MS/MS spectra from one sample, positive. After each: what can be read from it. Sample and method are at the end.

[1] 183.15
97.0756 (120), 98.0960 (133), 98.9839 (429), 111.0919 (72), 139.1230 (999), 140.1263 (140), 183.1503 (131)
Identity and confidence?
Low-mass fragments fit 139.1230 C8H15N2+, 111.0919 C6H11N2+, 98.0960 C6H12N+, 97.0756 C5H9N2+. No formula scored well. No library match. Observed at 2.9 min.

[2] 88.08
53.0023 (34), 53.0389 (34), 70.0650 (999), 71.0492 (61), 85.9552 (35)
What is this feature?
No formula scored well. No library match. Observed at 3.5 min.

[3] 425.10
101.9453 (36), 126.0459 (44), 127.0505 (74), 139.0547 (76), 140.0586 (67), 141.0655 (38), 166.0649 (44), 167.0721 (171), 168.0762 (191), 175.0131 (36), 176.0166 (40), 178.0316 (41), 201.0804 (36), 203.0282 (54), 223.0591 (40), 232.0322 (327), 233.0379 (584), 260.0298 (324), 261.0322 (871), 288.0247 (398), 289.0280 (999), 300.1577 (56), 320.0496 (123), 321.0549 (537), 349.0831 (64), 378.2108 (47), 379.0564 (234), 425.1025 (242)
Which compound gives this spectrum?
Low-mass fragments fit 139.0547 C11H7+, 127.0505 C5H7N2O2+. No formula scored well. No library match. Observed at 3.5 min.

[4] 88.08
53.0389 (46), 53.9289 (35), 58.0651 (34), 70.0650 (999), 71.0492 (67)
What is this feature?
No formula scored well. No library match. Observed at 3.9 min.

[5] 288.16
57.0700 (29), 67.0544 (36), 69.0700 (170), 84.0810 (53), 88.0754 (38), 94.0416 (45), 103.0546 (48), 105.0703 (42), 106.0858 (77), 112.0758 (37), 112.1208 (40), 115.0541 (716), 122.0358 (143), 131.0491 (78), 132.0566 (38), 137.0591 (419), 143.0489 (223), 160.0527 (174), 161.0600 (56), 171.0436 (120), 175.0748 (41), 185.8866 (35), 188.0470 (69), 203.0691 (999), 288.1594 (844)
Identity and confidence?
Low-mass fragments fit 143.0489 C10H7O+, 115.0541 C9H7+, 106.0858 C4H12NO2+, 84.0810 C5H10N+, 69.0700 C5H9+. No formula scored well. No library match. Observed at 3.9 min.

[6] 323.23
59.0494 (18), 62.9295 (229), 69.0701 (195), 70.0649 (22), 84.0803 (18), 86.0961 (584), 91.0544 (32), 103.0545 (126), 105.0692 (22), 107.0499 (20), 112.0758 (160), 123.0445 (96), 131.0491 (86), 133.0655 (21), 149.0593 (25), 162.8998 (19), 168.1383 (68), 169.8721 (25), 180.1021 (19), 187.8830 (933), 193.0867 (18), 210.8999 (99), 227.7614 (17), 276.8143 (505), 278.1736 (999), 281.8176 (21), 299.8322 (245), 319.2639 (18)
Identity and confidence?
Low-mass fragments fit 123.0445 C7H7O2+, 112.0758 C6H10NO+, 103.0545 C8H7+, 86.0961 C5H12N+, 69.0701 C5H9+. No formula scored well. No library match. Observed at 4.1 min.

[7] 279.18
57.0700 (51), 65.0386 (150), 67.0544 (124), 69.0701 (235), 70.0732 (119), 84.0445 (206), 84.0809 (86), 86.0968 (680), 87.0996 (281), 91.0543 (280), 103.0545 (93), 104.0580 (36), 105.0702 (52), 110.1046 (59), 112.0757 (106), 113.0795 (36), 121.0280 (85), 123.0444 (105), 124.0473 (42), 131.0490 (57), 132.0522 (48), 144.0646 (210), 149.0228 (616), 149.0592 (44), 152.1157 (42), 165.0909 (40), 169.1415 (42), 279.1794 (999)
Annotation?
Low-mass fragments fit 86.0968 C5H12N+, 84.0445 C4H6NO+, 69.0701 C5H9+, 67.0544 C5H7+, 65.0386 C5H5+. No formula scored well. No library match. Observed at 4.2 min.

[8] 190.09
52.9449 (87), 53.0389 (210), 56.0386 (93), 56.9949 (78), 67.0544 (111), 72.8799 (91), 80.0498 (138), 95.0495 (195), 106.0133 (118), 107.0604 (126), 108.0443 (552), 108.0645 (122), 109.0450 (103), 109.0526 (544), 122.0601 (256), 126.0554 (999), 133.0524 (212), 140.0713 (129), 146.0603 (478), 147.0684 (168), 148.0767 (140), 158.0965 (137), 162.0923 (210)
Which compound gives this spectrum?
Low-mass fragments fit 67.0544 C5H7+, 53.0389 C4H5+. No formula scored well. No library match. Observed at 4.2 min.

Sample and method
Organism or sample type: Homo sapiens
MS platform: Q Exactive
Clinical group: resistant hypertension patients
Smoking: ExSmoker
Extract: chloroform/methanol/water (1:3:1)
Method: pHILIC, Q Exactive, positive mode MS/MS
Material: urine
Project: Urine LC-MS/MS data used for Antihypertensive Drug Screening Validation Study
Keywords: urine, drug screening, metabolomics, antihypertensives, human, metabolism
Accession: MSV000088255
